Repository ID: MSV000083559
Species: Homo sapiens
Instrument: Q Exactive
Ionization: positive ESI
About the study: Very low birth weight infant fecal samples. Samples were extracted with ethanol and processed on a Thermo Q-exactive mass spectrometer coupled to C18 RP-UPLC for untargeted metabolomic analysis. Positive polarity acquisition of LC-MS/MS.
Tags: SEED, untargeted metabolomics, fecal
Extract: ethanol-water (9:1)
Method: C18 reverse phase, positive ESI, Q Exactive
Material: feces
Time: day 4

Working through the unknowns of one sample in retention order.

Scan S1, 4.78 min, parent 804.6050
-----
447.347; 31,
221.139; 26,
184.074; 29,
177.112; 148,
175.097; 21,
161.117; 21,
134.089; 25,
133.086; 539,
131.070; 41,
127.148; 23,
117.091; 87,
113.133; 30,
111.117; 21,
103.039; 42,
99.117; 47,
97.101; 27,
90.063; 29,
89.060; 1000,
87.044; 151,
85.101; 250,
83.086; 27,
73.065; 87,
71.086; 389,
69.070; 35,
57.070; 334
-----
Tentatively CCCCCCCCCCCCCCOCCOCCOCCOCCOCCOCCOCCOCCOCCOCCOCCOCCOCCO or a related isomer (C40H82O14, [M+NH4]+). Likely class: Organooxygen compounds.
Structure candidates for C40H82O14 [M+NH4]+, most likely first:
  CCCCCCCCCCCCCCOCCOCCOCCOCCOCCOCCOCCOCCOCCOCCOCCOCCOCCO (0.52)
  not listed (0.48)
Peak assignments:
  57.070 C4H9+
  71.086 C5H11+
  73.065 C4H9O+
  85.101 C6H13+
  87.044 C4H7O2+
  89.060 C4H9O2+
  99.117 C7H15+
  103.039 C4H7O3+
  117.091 C6H13O2+
  131.070 C6H11O3+
  133.086 C6H13O3+
  177.112 C8H17O4+

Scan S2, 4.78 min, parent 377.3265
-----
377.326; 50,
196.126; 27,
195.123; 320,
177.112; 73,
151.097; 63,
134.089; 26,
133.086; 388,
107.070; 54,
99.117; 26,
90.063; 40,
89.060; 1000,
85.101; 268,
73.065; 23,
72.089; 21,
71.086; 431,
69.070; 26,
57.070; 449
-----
Tentatively 2-[2-[2-(2-tridecoxyethoxy)ethoxy]ethoxy]ethanol, CCCCCCCCCCCCCOCCOCCOCCOCCO or a related isomer (C21H44O5, [M+H]+). Likely class: Organooxygen compounds.
Structure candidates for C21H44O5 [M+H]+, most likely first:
  2-[2-[2-(2-tridecoxyethoxy)ethoxy]ethoxy]ethanol, CCCCCCCCCCCCCOCCOCCOCCOCCO (0.58)
  not listed (0.42)
Peak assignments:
  57.070 C4H9+
  71.086 C5H11+
  85.101 C6H13+
  107.070 C4H11O3+
  151.097 C6H15O4+
  195.123 C8H19O5+
  377.326 C21H45O5+ (precursor)

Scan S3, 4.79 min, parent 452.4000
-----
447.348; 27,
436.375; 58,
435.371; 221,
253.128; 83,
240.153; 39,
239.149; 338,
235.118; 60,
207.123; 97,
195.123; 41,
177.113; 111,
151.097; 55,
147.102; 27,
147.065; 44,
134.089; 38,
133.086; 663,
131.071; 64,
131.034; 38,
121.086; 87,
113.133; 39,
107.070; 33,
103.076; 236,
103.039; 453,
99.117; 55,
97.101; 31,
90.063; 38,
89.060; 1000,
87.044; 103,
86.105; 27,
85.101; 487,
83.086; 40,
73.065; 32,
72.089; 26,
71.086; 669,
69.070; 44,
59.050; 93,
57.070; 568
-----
Fragments with one fitting formula: 121.086 C5H13O3+, 103.039 C4H7O3+, 99.117 C7H15+, 89.060 C4H9O2+, 87.044 C4H7O2+, 85.101 C6H13+, 71.086 C5H11+, 59.050 C3H7O+, 57.070 C4H9+.

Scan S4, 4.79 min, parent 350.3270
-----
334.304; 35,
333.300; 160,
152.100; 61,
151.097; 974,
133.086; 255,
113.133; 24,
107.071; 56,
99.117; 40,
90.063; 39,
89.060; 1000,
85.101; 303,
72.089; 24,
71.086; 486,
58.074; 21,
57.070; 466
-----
Tentatively 2-[2-(2-tridecoxyethoxy)ethoxy]ethanol, CCCCCCCCCCCCCOCCOCCOCCO or a related isomer (C19H40O4, [M+NH4]+). Likely class: Organooxygen compounds.
Structure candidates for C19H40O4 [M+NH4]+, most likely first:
  2-[2-(2-tridecoxyethoxy)ethoxy]ethanol, CCCCCCCCCCCCCOCCOCCOCCO (0.59)
  2-[2-[2-(11-methyldodecoxy)ethoxy]ethoxy]ethanol, CC(C)CCCCCCCCCCOCCOCCOCCO (0.07)
  not listed (0.34)
Peak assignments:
  57.070 C4H9+
  71.086 C5H11+
  85.101 C6H13+
  107.071 C4H11O3+
  151.097 C6H15O4+
  333.300 C19H41O4+

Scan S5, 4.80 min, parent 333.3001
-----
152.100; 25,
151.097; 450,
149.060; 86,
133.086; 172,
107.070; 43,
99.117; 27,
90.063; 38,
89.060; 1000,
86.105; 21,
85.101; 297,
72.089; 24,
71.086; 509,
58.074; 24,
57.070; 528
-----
Tentatively 2-[2-(2-tridecoxyethoxy)ethoxy]ethanol, CCCCCCCCCCCCCOCCOCCOCCO or a related isomer (C19H40O4, [M+H]+). Likely class: Organooxygen compounds.
Structure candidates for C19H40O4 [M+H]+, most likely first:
  2-[2-(2-tridecoxyethoxy)ethoxy]ethanol, CCCCCCCCCCCCCOCCOCCOCCO (0.65)
  2-[2-[2-(11-methyldodecoxy)ethoxy]ethoxy]ethanol, CC(C)CCCCCCCCCCOCCOCCOCCO (0.04)
  not listed (0.31)
Peak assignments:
  57.070 C4H9+
  71.086 C5H11+
  85.101 C6H13+
  107.070 C4H11O3+
  151.097 C6H15O4+

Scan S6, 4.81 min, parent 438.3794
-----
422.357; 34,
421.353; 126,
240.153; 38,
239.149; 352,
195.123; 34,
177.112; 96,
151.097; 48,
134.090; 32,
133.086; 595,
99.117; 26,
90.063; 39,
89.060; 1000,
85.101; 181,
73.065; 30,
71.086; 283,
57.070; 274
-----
C23H52NO6+; most likely C23H48O6 as [M+NH4]+. No structure assigned. Likely class: Organooxygen compounds.
Structure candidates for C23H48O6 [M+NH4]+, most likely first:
  2-[2-[2-[2-(2-tridecoxyethoxy)ethoxy]ethoxy]ethoxy]ethanol, CCCCCCCCCCCCCOCCOCCOCCOCCOCCO (0.30)
  CCCCCCCCCCCC(C)OCCOCCOCCOCCOCCO (in silico) (0.07)
  not listed (0.63)
Peak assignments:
  57.070 C4H9+
  71.086 C5H11+
  85.101 C6H13+
  151.097 C6H15O4+
  239.149 C10H23O6+
  421.353 C23H49O6+

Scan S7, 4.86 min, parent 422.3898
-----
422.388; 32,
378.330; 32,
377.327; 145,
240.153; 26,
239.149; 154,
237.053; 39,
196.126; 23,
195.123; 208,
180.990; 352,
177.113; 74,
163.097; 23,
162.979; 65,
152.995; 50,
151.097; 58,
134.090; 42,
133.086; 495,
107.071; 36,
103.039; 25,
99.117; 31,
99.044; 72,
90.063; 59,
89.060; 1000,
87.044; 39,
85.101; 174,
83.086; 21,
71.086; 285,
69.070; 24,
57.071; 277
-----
Fragments with one fitting formula: 89.060 C4H9O2+, 85.101 C6H13+, 71.086 C5H11+, 57.071 C4H9+.

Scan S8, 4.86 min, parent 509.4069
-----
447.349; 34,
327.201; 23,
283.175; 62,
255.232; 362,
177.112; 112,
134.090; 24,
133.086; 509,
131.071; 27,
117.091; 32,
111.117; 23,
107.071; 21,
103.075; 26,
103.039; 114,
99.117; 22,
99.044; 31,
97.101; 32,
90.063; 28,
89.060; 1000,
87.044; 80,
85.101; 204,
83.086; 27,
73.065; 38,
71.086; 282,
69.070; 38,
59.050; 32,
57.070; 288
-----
Fragments with one fitting formula: 103.039 C4H7O3+, 89.060 C4H9O2+, 87.044 C4H7O2+, 85.101 C6H13+, 71.086 C5H11+, 57.070 C4H9+. Candidate ion formulas, none certain: C27H57O8+, score 0.15.

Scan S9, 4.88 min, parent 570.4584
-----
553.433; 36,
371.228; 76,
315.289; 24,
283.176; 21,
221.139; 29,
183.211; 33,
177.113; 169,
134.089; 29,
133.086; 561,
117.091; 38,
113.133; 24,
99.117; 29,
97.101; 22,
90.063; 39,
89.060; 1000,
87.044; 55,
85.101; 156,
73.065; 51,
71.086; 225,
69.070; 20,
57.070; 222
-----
Tentatively CCCCCCCCCCCCCOCCOCCOCCOCCOCCOCCOCCOCCO or a related isomer (C29H60O9, [M+NH4]+). Likely class: Organooxygen compounds.
Structure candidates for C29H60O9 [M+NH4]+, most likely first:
  CCCCCCCCCCCCCOCCOCCOCCOCCOCCOCCOCCOCCO (0.41)
  CC(C)CCCCCCCCCCOCCOCCOCCOCCOCCOCCOCCOCCO (0.10)
  not listed (0.49)
Peak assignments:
  57.070 C4H9+
  71.086 C5H11+
  73.065 C4H9O+
  85.101 C6H13+
  87.044 C4H7O2+
  89.060 C4H9O2+
  133.086 C6H13O3+
  177.113 C8H17O4+
  371.228 C16H35O9+

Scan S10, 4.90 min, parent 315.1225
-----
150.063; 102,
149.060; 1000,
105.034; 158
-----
[M+H]+ of C18H18O5, probably Diethylene glycol dibenzoate, O=C(OCCOCCOC(=O)c1ccccc1)c1ccccc1.
Structure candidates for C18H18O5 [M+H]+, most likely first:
  Diethylene glycol dibenzoate, O=C(OCCOCCOC(=O)c1ccccc1)c1ccccc1 (0.84)
  not listed (0.16)
Peak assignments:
  105.034 C7H5O+ benzoyl
  149.060 C9H9O2+ (*CCOC(=O)c1ccccc1)

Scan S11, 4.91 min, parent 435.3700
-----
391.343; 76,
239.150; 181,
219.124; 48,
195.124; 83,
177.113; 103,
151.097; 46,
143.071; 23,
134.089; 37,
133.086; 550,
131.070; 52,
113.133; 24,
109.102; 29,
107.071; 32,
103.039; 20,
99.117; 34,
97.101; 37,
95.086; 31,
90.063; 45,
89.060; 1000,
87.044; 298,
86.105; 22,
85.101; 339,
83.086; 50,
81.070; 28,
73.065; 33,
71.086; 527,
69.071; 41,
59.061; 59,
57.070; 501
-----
Tentatively CCCCCCCCCCCCCCOCCOCCOCCOCCOCCO or a related isomer (C24H50O6, [M+H]+). Likely class: Organooxygen compounds.
Structure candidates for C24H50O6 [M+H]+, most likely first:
  CCCCCCCCCCCCCCOCCOCCOCCOCCOCCO (0.53)
  not listed (0.47)
Peak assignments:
  57.070 C4H9+
  69.071 C5H9+
  71.086 C5H11+
  83.086 C6H11+
  85.101 C6H13+
  87.044 C4H7O2+
  131.070 C6H11O3+
  151.097 C6H15O4+
  195.124 C8H19O5+
  219.124 C10H19O5+
  239.150 C10H23O6+
  391.343 C22H47O5+

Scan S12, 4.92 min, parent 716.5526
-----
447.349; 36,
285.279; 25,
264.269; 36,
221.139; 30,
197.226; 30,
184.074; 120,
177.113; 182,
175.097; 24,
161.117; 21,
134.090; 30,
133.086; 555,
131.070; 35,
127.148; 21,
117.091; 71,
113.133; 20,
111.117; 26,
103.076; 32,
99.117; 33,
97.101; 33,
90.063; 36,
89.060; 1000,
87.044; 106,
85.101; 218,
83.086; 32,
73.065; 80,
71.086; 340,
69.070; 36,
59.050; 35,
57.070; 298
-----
Tentatively CCCCCCCCCCCCCCOCCOCCOCCOCCOCCOCCOCCOCCOCCOCCOCCO or a related isomer (C36H74O12, [M+NH4]+). Likely class: Organooxygen compounds.
Structure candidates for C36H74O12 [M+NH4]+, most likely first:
  CCCCCCCCCCCCCCOCCOCCOCCOCCOCCOCCOCCOCCOCCOCCOCCO (0.56)
  not listed (0.44)
Peak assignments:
  57.070 C4H9+
  71.086 C5H11+
  73.065 C4H9O+
  85.101 C6H13+
  87.044 C4H7O2+
  89.060 C4H9O2+
  117.091 C6H13O2+
  133.086 C6H13O3+
  177.113 C8H17O4+
  184.074 C9H12O4+•

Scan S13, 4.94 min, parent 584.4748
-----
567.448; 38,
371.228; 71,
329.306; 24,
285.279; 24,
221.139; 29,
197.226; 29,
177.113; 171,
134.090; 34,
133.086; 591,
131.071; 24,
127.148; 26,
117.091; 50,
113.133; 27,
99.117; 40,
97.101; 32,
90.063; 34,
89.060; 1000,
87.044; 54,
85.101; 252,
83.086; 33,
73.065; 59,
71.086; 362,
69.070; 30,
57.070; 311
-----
Tentatively CCCCCCCCCCCCCCOCCOCCOCCOCCOCCOCCOCCOCCO or a related isomer (C30H62O9, [M+NH4]+).
Structure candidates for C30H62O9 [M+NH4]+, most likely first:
  CCCCCCCCCCCCCCOCCOCCOCCOCCOCCOCCOCCOCCO (0.51)
  not listed (0.49)
Peak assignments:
  57.070 C4H9+
  71.086 C5H11+
  73.065 C4H9O+
  85.101 C6H13+
  87.044 C4H7O2+
  89.060 C4H9O2+
  99.117 C7H15+
  117.091 C6H13O2+
  133.086 C6H13O3+
  177.113 C8H17O4+
  371.228 C16H35O9+

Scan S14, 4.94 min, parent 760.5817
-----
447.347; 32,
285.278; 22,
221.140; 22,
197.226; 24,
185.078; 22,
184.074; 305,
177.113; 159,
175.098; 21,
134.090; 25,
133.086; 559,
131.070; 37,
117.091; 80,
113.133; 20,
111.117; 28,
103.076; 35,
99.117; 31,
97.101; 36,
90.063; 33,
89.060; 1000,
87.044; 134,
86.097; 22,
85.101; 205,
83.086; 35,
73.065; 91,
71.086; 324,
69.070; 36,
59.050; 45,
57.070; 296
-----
Fragments with one fitting formula: 89.060 C4H9O2+, 87.044 C4H7O2+, 85.101 C6H13+, 73.065 C4H9O+, 71.086 C5H11+, 57.070 C4H9+.

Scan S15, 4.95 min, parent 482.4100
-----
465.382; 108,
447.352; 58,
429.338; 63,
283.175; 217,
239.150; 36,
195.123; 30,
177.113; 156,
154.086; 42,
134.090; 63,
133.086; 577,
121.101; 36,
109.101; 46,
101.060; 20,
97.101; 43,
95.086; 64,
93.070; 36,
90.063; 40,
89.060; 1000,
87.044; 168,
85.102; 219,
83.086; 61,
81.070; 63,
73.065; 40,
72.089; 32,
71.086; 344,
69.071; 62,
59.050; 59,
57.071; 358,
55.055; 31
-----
Neutral losses: NH3 to 465.382. Fragments with one fitting formula: 95.086 C7H11+, 89.060 C4H9O2+, 87.044 C4H7O2+, 85.102 C6H13+, 83.086 C6H11+, 81.070 C6H9+, 71.086 C5H11+, 69.071 C5H9+, 59.050 C3H7O+, 57.071 C4H9+.

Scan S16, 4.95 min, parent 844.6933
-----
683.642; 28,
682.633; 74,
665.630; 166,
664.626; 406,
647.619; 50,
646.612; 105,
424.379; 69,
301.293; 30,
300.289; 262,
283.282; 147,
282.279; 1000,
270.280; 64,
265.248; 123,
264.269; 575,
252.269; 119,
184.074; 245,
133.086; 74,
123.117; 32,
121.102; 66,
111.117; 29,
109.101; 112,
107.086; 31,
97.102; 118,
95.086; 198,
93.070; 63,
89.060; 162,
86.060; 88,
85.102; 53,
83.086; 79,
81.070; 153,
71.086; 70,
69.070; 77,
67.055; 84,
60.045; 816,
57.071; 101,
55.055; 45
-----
Tentative composition C48H94NO10+. A better scan would help confirm this.
Peak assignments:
  55.055 C4H7+
  57.071 C4H9+
  60.045 C2H6NO+
  67.055 C5H7+
  69.070 C5H9+
  71.086 C5H11+
  81.070 C6H9+
  83.086 C6H11+
  85.102 C6H13+
  86.060 C4H8NO+
  93.070 C7H9+
  95.086 C7H11+
  97.102 C7H13+
  109.101 C8H13+
  121.102 C9H13+
  184.074 C9H12O4+•
  252.269 C17H34N+
  264.269 C18H34N+
  270.280 C17H36NO+
  282.279 C18H36NO+
  300.289 C18H38NO2+
  424.379 C26H50NO3+
  646.612 C42H80NO3+
  664.626 C42H82NO4+
  682.633 C42H84NO5+
